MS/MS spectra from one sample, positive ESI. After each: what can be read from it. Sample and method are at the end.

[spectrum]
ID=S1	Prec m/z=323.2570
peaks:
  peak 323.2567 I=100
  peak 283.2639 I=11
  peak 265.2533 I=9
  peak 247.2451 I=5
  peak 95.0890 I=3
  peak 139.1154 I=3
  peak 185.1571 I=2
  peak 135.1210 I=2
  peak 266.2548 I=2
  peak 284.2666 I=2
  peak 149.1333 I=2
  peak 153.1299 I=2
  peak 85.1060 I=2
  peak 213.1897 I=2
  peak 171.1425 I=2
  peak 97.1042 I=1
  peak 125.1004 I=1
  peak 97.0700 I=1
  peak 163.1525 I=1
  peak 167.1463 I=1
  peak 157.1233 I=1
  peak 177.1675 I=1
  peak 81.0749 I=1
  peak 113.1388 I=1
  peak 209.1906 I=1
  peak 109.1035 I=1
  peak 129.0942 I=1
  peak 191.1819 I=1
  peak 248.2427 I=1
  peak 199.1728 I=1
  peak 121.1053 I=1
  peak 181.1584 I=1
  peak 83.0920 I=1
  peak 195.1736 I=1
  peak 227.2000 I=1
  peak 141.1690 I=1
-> The ion is C20H35O3+. A better scan would help confirm this. RT 6.3 min.

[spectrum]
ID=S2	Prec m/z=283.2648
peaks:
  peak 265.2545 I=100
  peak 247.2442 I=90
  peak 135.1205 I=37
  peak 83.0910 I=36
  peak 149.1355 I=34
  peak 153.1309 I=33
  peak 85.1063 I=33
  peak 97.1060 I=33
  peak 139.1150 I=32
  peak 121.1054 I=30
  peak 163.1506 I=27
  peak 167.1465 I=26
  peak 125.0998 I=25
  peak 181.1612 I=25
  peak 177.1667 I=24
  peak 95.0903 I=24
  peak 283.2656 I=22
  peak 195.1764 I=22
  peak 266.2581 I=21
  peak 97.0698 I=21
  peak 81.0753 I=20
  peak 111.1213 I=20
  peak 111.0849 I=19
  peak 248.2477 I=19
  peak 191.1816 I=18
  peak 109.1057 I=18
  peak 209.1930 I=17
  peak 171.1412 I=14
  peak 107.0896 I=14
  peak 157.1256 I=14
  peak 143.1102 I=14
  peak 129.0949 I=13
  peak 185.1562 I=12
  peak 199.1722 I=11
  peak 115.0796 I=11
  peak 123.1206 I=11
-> Likely the lipid FA 18:1 (C18H34O2, [M+H]+). Much of the strong signal is not assigned to this ion. RT 6.3 min.

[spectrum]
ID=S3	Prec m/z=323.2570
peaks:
  peak 323.2567 I=100 (C20H35O3+ precursor)
  peak 283.2647 I=10
  peak 265.2535 I=7 (C18H33O+ (C2H2O2 lost))
  peak 247.2448 I=4
  peak 284.2694 I=2
  peak 135.1231 I=1
  peak 97.1056 I=1
  peak 163.1507 I=1
  peak 167.1454 I=1
  peak 209.1925 I=1
  peak 149.1354 I=1
  peak 153.1291 I=1
  peak 177.1638 I=1 (C13H21+)
  peak 125.1001 I=1
  peak 157.1253 I=1
  peak 227.2007 I=1 (C14H27O2+ (C6H8O lost))
  peak 266.2581 I=1
  peak 111.0848 I=1
  peak 85.1061 I=1
  peak 139.1148 I=1
  peak 129.0931 I=1
  peak 185.1565 I=1
  peak 199.1724 I=1
  peak 123.1186 I=1
  peak 115.0792 I=1
  peak 83.0895 I=1
  peak 81.0748 I=1
  peak 171.1434 I=1
  peak 191.1821 I=1
  peak 109.1051 I=1
  peak 181.1612 I=1
  peak 127.1527 I=1
  peak 95.0886 I=1
  peak 113.1362 I=1
  peak 213.1896 I=1
-> Ion formula probably C20H35O3+. A better scan would help confirm this. Estimated probability 0.90. RT 6.3 min.
Possible structures for C20H34O3 [M+H]+ (probability): oxiren-2-yl (Z)-octadec-9-enoate, CCCCCCCCC=CCCCCCCCC(=O)OC1=CO1 0.19; 3-[(E)-hexadec-1-enyl]oxolane-2,5-dione, CCCCCCCCCCCCCCC=CC1CC(=O)OC1=O 0.09; 3-hexadec-8-enyloxolane-2,5-dione, CCCCCCCC=CCCCCCCCC1CC(=O)OC1=O 0.03; something else 0.69

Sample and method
Organism or sample type: Homo sapiens
MS platform: impact
Material: feces
Time: day 24
Clinical group: healthy
Extract: ethanol-water (9:1)
Method: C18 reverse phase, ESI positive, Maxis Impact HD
Data set: Malawi Legume Study
Repository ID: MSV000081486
